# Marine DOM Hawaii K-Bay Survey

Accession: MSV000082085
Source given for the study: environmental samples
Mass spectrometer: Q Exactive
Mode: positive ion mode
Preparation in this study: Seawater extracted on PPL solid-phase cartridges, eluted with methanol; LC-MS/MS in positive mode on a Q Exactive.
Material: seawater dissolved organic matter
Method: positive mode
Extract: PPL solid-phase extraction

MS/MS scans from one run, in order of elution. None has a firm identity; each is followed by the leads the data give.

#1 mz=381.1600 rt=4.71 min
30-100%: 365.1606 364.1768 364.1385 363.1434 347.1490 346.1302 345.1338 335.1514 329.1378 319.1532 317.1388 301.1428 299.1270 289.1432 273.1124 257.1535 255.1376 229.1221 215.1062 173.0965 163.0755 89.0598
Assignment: Fragments with one fitting formula: 89.0598 C4H9O2+. Possible markers: 89.0598 (polyethylene glycol unit).

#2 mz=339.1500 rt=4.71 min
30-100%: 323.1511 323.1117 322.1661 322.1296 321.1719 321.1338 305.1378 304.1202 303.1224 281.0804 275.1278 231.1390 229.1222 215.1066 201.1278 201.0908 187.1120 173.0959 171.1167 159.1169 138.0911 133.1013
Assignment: Fragments with one fitting formula: 171.1167 C13H15+, 159.1169 C12H15+, 133.1013 C10H13+.

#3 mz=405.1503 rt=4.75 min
30-100%: 405.1505 [precursor] | 10-30%: 387.1465 216.1749 | 0-10%: 387.1887 369.1344 365.1597 [C19H25O7+ (loss of HNaO)] 359.1497 341.1390 323.1646 313.1426 267.1386 [C18H19O2+] 225.1281 [C16H17O+] 209.1314 185.1329 [C14H17+] 183.1173 [C14H15+] 161.0965 [C11H13O+] 159.0802 [C11H11O+] 145.1008 [C11H13+] 133.1010 [C10H13+] 119.0856 [C9H11+] 95.0492 [C6H7O+] 83.0491 [C5H7O+]
Assignment: Best ion formula, uncertain: C19H26NaO8+. A better scan would help confirm this.

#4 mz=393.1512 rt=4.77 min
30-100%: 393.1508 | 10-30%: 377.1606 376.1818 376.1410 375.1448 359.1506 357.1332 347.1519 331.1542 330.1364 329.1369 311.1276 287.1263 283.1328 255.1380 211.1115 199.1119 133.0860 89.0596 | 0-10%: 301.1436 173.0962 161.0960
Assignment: Mass differences fit CH2O2 + H2O to 329.1369. Fragments with one fitting formula: 133.0860 C6H13O3+, 89.0596 C4H9O2+. Possible markers: 133.0860 (polyethylene glycol unit), 89.0596 (polyethylene glycol unit).

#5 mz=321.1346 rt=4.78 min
30-100%: 321.1337 [precursor] 303.1268 | 10-30%: 304.1562 303.1587 285.1471 278.2475 275.1279 [C16H19O4+ (loss of CH2O2)] 257.1530 247.1072 229.1225 [C15H17O2+ (loss of C2H4O4)] 211.1126 [C15H15O+] 187.1118 [C13H15O+] 145.1009 [C11H13+] 124.0756 105.0701 [C8H9+] | 0-10%: 285.1117 [C17H17O4+ (loss of 2 H2O)] 276.1623 257.1181 [C16H17O3+ (loss of CH2O2 + H2O)] 231.1374 [C15H19O2+ (loss of C2H2O4)] 215.1071 [C14H15O2+] 177.0906 [C11H13O2+] 143.0860 [C11H11+]
Assignment: Ion C17H21O6+, likely [M+H]+ of C17H20O6; structure open. A better scan would help confirm this.

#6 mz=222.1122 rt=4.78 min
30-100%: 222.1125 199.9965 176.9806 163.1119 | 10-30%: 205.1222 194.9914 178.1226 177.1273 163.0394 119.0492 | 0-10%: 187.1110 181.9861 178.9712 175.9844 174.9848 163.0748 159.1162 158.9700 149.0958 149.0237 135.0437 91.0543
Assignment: Best ion formula, uncertain: C12H16NO3+. A better scan would help confirm this. Some main peaks are unassigned, so the spectrum may be mixed.

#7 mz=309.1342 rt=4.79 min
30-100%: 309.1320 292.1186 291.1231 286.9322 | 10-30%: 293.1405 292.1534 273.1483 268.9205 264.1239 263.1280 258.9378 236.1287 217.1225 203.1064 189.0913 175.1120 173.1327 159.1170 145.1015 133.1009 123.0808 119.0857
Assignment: Best ion formula, uncertain: C16H21O6+. A better scan would help confirm this.

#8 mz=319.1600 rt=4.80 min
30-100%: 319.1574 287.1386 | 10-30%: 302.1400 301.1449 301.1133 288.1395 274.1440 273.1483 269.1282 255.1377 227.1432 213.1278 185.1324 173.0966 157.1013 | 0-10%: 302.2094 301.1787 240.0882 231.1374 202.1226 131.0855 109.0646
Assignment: No annotation.

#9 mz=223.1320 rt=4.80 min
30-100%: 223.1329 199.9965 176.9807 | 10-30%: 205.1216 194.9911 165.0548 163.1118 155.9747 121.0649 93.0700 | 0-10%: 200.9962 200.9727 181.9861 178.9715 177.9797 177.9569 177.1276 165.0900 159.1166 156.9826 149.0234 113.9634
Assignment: Ion C13H19O3+, likely [M+H]+ of C13H18O3; structure open. Some main peaks are unassigned, so the spectrum may be mixed.

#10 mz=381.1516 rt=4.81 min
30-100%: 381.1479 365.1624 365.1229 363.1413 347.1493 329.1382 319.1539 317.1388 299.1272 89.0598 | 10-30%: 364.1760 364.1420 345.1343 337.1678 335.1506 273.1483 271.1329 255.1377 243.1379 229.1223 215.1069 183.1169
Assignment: Mass differences fit H2O to 363.1413. Fragments with one fitting formula: 89.0598 C4H9O2+. Possible markers: 89.0598 (polyethylene glycol unit).

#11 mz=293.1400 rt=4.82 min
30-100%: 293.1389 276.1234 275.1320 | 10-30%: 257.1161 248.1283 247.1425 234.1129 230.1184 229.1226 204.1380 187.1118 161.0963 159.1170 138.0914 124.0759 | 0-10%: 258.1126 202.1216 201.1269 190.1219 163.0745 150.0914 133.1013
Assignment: Fragments with one fitting formula: 159.1170 C12H15+, 150.0914 C9H12NO+, 138.0914 C8H12NO+, 133.1013 C10H13+, 124.0759 C7H10NO+.

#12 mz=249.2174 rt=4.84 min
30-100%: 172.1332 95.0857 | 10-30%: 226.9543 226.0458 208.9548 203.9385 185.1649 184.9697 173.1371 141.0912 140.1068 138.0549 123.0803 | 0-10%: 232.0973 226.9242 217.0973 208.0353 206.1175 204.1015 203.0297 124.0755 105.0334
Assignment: Ranked ion formulas (unconfirmed): C12H29N2O3+, score 0.10.

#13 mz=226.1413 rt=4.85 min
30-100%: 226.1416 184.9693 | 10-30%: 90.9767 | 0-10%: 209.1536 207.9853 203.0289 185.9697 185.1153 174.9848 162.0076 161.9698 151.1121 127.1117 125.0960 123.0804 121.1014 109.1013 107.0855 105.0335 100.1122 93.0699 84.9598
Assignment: Fragments with one fitting formula: 127.1117 C8H15O+, 100.1122 C6H14N+.

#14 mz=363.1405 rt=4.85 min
30-100%: 363.1420 [precursor] | 10-30%: 346.1667 346.1309 345.1713 345.1332 327.1588 317.1394 299.1629 299.1267 [C16H20NaO4+ (loss of CH2O2 + H2O)] 173.0961 [C12H13O+] 149.0233 [C8H5O3+] 89.0598 [C4H9O2+] | 0-10%: 301.1428 271.1328 [C17H19O3+ (loss of H5NaO4)] 257.1537 187.1114 [C13H15O+] 171.1176 [C13H15+] 157.1011 [C12H13+] 149.0959 [C10H13O+] 145.1010 [C11H13+] 133.1006 [C10H13+] 91.9270
Assignment: Best ion formula, uncertain: C17H24NaO7+.

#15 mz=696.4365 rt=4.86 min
30-100%: 133.0858 [C6H13O3+ (piece *CCOCCOCCO)] 89.0598 [C4H9O2+ (piece *CCOCCO)] | 10-30%: 177.1122 [C8H17O4+ (piece *CCOCCOCCOCCO)] 87.0441 [C4H7O2+] | 0-10%: 131.0703 [C6H11O3+] 90.0631
Assignment: [M+NH4]+ of C30H62O16, probably HO-PEG15-OH, OCCOCCOCCOCCOCCOCCOCCOCCOCCOCCOCCOCCOCCOCCOCCO. Class: Organooxygen compounds.
Ranked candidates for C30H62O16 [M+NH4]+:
HO-PEG15-OH, OCCOCCOCCOCCOCCOCCOCCOCCOCCOCCOCCOCCOCCOCCOCCO (0.89)
not listed (0.11)

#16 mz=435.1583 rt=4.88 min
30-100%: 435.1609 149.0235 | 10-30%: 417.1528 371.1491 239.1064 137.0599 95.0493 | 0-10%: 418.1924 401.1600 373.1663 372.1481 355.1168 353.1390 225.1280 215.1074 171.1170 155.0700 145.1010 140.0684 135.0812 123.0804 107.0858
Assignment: Ranked ion formulas (unconfirmed): C21H27N2O6S+, score 0.24. Fragments with one fitting formula: 171.1170 C13H15+, 145.1010 C11H13+, 135.0812 C9H11O+, 123.0804 C8H11O+, 107.0858 C8H11+, 95.0493 C6H7O+.

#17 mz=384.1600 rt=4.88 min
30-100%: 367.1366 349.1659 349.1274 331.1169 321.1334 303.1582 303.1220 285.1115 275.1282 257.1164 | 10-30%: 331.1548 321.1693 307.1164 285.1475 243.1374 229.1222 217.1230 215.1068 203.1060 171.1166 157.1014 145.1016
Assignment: Reads as calcium adduct ion (CaC13H32N2O6S+). A better scan would help confirm this.

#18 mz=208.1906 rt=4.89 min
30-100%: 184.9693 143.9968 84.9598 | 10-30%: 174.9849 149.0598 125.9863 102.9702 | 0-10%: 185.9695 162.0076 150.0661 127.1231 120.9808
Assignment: Reads as inorganic or metal-containing ion. A better scan would help confirm this.

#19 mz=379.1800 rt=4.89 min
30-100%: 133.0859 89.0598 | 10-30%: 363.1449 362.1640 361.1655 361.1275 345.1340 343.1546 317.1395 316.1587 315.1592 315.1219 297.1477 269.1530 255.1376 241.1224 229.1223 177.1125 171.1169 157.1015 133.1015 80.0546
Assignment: Fragments with one fitting formula: 171.1169 C13H15+, 157.1015 C12H13+, 133.1015 C10H13+, 133.0859 C6H13O3+, 89.0598 C4H9O2+. Possible markers: 133.0859 (polyethylene glycol unit), 89.0598 (polyethylene glycol unit).

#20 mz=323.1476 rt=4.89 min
30-100%: 323.1484 [precursor] 306.1347 | 10-30%: 307.1543 306.1712 305.1393 [C17H21O5+ (loss of H2O)] 278.1389 259.1323 [C16H19O3+ (loss of CH2O2 + H2O)] 243.1383 [C16H19O2+ (loss of CH4O4)] 171.1173 [C13H15+] 157.1013 [C12H13+] 133.1014 [C10H13+] | 0-10%: 277.1438 [C16H21O4+ (loss of CH2O2)] 231.1385 [C15H19O2+ (loss of C2H4O4)] 217.0868 [C13H13O3+] 215.1064 [C14H15O2+] 213.1280 [C15H17O+] 189.1274 [C13H17O+] 189.0911 [C12H13O2+] 175.1118 [C12H15O+] 173.0966 [C12H13O+] 131.0855 [C10H11+] 97.0650 [C6H9O+]
Assignment: Best ion formula, uncertain: C17H23O6+.

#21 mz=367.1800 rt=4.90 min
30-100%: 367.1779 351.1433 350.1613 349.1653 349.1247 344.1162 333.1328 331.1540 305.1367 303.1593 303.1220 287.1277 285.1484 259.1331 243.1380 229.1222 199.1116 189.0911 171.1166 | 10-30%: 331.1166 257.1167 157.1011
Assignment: Fragments with one fitting formula: 171.1166 C13H15+, 157.1011 C12H13+.

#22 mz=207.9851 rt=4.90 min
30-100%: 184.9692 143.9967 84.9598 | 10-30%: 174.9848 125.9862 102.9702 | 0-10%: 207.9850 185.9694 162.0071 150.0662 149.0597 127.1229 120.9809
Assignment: Reads as inorganic or metal-containing ion.
